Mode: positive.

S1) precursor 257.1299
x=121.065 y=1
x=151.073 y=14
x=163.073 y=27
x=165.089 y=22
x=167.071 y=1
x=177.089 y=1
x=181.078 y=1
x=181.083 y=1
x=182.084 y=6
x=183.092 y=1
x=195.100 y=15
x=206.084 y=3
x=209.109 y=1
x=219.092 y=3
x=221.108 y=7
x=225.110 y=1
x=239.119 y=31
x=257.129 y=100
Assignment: Precursor loses H2O to 239.119, 2 H2O to 221.108. Formula: undetermined. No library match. RT 3.0 min.

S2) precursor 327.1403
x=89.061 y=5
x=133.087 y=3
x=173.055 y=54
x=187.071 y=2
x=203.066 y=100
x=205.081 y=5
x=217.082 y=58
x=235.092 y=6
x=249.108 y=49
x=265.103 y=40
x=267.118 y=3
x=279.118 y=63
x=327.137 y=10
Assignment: Best ion formula, uncertain: C10H20N6NaO5+. RT 2.8 min.
Annotated peaks: 327.137 C10H20N6NaO5+ (precursor); 279.118 C9H16N6NaO3+ (CH4O2 lost); 265.103 C8H14N6NaO3+ (C2H6O2 lost); 249.108 C8H14N6NaO2+ (C2H6O3 lost); 235.092 C7H12N6NaO2+ (C3H8O3 lost); 89.061 C4H9O2+

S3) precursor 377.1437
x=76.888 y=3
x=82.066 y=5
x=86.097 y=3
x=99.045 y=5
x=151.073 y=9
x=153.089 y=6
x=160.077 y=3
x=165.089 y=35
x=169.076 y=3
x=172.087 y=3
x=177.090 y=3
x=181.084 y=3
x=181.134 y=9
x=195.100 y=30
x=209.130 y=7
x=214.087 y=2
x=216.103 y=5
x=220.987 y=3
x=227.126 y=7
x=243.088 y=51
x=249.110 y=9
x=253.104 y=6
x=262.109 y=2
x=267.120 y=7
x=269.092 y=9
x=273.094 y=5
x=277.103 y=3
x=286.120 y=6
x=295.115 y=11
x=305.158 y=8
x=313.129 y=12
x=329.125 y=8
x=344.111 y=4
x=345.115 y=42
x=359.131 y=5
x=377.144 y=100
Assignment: Precursor loses CH2O2 + H2O to 313.129. Small ions: 172.087 C10H10N3+, 99.045 C5H7O2+, 86.097 C5H12N+. Formula: undetermined. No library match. RT 2.8 min.

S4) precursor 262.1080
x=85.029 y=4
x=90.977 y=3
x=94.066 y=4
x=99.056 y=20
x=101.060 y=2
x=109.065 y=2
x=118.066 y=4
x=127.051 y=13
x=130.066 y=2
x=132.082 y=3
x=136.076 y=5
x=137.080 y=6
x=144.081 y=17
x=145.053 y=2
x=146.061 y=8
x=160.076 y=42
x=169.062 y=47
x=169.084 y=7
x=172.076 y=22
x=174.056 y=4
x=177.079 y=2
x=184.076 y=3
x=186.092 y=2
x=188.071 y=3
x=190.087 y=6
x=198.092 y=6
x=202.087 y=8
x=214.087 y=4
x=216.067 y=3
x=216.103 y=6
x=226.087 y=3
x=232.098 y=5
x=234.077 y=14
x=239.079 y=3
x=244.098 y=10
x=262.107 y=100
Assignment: Probably not a sample metabolite as such: calcium adduct ion, CaC8H20N3O4+. RT 2.8 min.

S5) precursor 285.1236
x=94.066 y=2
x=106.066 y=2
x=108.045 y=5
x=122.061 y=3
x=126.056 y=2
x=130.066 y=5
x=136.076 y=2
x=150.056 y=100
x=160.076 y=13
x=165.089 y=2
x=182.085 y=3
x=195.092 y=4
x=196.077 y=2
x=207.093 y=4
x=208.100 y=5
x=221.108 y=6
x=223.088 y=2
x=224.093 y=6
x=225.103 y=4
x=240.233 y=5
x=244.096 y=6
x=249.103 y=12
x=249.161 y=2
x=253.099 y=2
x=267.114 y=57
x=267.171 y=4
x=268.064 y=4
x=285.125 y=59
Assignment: Likely formula C16H16N2O3 ([M+H]+, ion C16H17N2O3+). A better scan would help confirm this. RT 2.9 min.
Possible structures for C16H16N2O3 [M+H]+ (probability): 39% 5-(9H-pyrido[3,4-b]indol-1-yl)pent-4-ene-1,2,3-triol, OCC(O)C(O)C=Cc1nccc2c1[nH]c1ccccc12; 5% Fusarindole D, O=C(CCC(O)CO)c1nccc2c1[nH]c1ccccc12; 4% Fusarindole E, O=C(c1nccc2c1[nH]c1ccccc12)C(O)CCCO; 3% 4-benzo[g]quinoxalin-3-ylbutane-1,1,2-triol, OC(O)C(O)CCc1cnc2cc3ccccc3cc2n1; 49% not listed
Annotated peaks: 285.125 C16H17N2O3+ (precursor); 267.114 C16H15N2O2+ (H2O lost); 249.103 C16H13N2O+ (2 H2O lost); 225.103 C14H13N2O+ (C2H4O2 lost); 221.108 C15H13N2+ (CH2O2 + H2O lost); 195.092 C13H11N2+ (C3H6O3 lost); 160.076 C10H10NO+; 150.056 C8H8NO2+; 130.066 C9H8N+; 108.045 C6H6NO+

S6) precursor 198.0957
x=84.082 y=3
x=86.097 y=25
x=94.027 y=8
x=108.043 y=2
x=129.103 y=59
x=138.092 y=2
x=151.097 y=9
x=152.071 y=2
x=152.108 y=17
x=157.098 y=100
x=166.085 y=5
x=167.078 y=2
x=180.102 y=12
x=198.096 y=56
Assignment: Small ions: 152.108 C9H14NO+, 86.097 C5H12N+. Often a marker: 86.097 (leucine or isoleucine immonium); isomers are possible. Formula: undetermined. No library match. RT 2.9 min.

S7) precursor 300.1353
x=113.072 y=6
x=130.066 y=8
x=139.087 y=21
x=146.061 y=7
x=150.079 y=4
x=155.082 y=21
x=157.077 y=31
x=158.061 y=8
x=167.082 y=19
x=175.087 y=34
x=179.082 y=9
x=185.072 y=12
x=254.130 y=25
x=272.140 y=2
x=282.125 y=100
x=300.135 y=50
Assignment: [M+H]+ of C16H17N3O3; a weak lead is O=C1C2CC3(O)c4ccccc4NC3N2C(=O)C2CCCN12 or something close to it. Likely class: Indoles and derivatives. RT 2.9 min.
Possible structures for C16H17N3O3 [M+H]+ (probability): 52% O=C1C2CC3(O)c4ccccc4NC3N2C(=O)C2CCCN12; 48% not listed
Annotated peaks: 300.135 C16H18N3O3+ (precursor); 282.125 C16H16N3O2+ (H2O lost); 254.130 C15H16N3O+ (CH2O2 lost); 185.072 C11H9N2O+; 179.082 C9H11N2O2+; 175.087 C10H11N2O+; 167.082 C8H11N2O2+; 158.061 C10H8NO+; 157.077 C10H9N2+; 155.082 C7H11N2O2+; 146.061 C9H8NO+; 139.087 C7H11N2O+; 130.066 C9H8N+; 113.072 C5H9N2O+

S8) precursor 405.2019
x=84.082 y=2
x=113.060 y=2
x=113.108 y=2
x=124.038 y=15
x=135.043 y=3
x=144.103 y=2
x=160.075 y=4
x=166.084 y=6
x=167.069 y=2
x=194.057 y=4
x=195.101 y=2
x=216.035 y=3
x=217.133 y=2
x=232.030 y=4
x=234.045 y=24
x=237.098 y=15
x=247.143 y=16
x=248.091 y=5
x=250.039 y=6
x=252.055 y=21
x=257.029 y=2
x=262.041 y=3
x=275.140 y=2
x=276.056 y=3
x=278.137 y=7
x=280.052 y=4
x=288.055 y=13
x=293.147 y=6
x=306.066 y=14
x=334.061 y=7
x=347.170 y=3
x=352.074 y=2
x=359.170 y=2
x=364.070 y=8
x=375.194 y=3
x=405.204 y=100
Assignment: Small ions: 144.103 C7H14NO2+, 113.108 C6H13N2+, 113.060 C6H9O2+, 84.082 C5H10N+. Formula: undetermined. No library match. RT 2.8 min.

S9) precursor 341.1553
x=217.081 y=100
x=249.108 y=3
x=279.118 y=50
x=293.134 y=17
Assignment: Best ion formula, uncertain: C11H22N6NaO5+. RT 3.0 min.
Possible structures for C11H22N6O5 [M+Na]+ (probability): 35% COCNc1nc(N(CO)COC)nc(N(CO)COC)n1; 65% not listed
Annotated peaks: 293.134 C10H18N6NaO3+ (CH4O2 lost); 279.118 C9H16N6NaO3+ (C2H6O2 lost); 217.081 C6H14N2NaO5+

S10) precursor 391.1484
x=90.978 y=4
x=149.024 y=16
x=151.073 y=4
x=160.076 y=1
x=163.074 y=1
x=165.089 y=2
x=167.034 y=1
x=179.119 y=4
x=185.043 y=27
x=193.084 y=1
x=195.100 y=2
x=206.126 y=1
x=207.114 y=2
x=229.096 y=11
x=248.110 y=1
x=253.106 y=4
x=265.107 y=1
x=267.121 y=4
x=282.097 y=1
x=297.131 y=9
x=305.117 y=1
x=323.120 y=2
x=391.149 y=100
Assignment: Best ion formula, uncertain: C17H24N2NaO7+. RT 2.9 min.
Annotated peaks: 391.149 C17H24N2NaO7+ (precursor); 282.097 C11H17NNaO6+; 265.107 C14H17O5+; 229.096 C11H14N2NaO2+; 207.114 C11H15N2O2+; 195.100 C9H16NaO3+; 193.084 C9H14NaO3+; 185.043 C6H10NaO5+; 179.119 C10H15N2O+; 165.089 C8H14NaO2+; 149.024 C8H5O3+

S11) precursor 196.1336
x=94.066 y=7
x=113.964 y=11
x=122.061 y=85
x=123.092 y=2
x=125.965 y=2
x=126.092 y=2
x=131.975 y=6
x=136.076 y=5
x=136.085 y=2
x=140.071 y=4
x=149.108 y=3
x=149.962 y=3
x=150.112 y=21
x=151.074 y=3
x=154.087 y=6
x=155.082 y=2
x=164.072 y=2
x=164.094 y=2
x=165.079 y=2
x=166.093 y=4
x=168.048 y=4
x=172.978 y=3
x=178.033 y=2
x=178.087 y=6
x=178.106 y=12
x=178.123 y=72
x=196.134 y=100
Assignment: Best ion formula, uncertain: C11H18NO2+. This spectrum alone may not be enough to confirm it. RT 2.9 min.
Annotated peaks: 196.134 C11H18NO2+ (precursor); 178.123 C11H16NO+ (H2O lost); 154.087 C8H12NO2+ (C3H6 lost); 140.071 C7H10NO2+ (C4H8 lost); 136.076 C8H10NO+ (C3H8O lost); 122.061 C7H8NO+ (C4H10O lost); 94.066 C6H8N+

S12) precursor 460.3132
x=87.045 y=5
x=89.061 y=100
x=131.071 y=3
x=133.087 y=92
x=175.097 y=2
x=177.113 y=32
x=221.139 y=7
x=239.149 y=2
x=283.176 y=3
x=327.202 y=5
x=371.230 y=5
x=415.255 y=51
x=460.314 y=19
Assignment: Tentatively PEG-10EO, CCOCCOCCOCCOCCOCCOCCOCCOCCOCCO (C20H42O10, [M+NH4]+). Likely class: Organooxygen compounds. RT 2.9 min.
Possible structures for C20H42O10 [M+NH4]+ (probability): 55% PEG-10EO, CCOCCOCCOCCOCCOCCOCCOCCOCCOCCO; 45% not listed
Annotated peaks: 460.314 C20H46NO10+ (precursor); 415.255 C18H39O10+ (C2H7N lost); 371.230 C16H35O9+ (C4H11NO lost); 327.202 C14H31O8+; 221.139 C10H21O5+; 177.113 C8H17O4+; 133.087 C6H13O3+; 89.061 C4H9O2+; 87.045 C4H7O2+

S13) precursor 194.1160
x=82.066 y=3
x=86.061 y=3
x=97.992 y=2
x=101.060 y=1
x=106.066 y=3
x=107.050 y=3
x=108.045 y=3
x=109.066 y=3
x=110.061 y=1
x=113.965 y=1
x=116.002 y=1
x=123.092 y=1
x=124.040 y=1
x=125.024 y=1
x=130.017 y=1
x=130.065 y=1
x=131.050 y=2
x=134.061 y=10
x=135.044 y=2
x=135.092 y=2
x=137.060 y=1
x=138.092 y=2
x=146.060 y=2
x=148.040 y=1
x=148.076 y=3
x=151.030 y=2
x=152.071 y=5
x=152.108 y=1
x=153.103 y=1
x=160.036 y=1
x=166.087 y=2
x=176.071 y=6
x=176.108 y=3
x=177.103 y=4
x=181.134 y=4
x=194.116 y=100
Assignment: Best ion formula, uncertain: C9H17NNaO2+. This spectrum alone may not be enough to confirm it. RT 2.9 min.

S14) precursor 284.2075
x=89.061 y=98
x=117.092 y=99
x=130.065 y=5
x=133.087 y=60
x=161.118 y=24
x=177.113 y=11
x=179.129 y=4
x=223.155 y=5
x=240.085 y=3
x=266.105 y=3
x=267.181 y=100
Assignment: Tentatively 3,6,9,12,15-Pentaoxaheptadecan-1-ol, CCOCCOCCOCCOCCOCCO (C12H26O6, [M+NH4]+). Likely class: Organooxygen compounds. RT 2.9 min.
Possible structures for C12H26O6 [M+NH4]+ (probability): 59% 3,6,9,12,15-Pentaoxaheptadecan-1-ol, CCOCCOCCOCCOCCOCCO; 41% not listed
Annotated peaks: 267.181 C12H27O6+ (NH3 lost); 223.155 C10H23O5+ (C2H7NO lost); 179.129 C8H19O4+; 133.087 C6H13O3+; 117.092 C6H13O2+; 89.061 C4H9O2+

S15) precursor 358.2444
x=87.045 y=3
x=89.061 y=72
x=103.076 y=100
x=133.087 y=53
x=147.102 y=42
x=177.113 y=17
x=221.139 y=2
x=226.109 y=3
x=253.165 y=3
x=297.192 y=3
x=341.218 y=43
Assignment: [M+NH4]+ of C15H32O8, probably COCCOCCOCCOCCOCCOCCOCCO. Likely class: Organooxygen compounds. RT 3.0 min.
Possible structures for C15H32O8 [M+NH4]+ (probability): 76% COCCOCCOCCOCCOCCOCCOCCO; 24% not listed
Annotated peaks: 341.218 C15H33O8+ (NH3 lost); 177.113 C8H17O4+; 147.102 C7H15O3+ from *CCOCCOCCOC; 133.087 C6H13O3+; 103.076 C5H11O2+ from *CCOCCOC; 89.061 C4H9O2+

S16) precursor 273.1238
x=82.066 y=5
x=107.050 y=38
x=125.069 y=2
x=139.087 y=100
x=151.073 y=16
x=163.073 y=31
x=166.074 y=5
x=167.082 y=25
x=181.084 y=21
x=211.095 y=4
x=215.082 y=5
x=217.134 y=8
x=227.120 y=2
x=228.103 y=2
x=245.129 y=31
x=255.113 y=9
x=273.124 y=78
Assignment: Best ion formula, uncertain: C15H17N2O3+. RT 2.9 min.
Annotated peaks: 273.124 C15H17N2O3+ (precursor); 255.113 C15H15N2O2+ (H2O lost); 245.129 C14H17N2O2+ (CO lost); 217.134 C13H17N2O+ (C2O2 lost); 215.082 C12H11N2O2+ (C3H6O lost); 167.082 C8H11N2O2+; 139.087 C7H11N2O+; 107.050 C7H7O+; 82.066 C5H8N+

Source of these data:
The study covers: Epicoccum, Bacillus
Mass spectrometer: Q Exactive
Preparation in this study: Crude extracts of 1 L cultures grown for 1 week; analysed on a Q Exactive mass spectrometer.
Time: 1 week
Setting: light
Material: crude extract of culture
Data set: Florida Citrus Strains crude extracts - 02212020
Tags: citrus
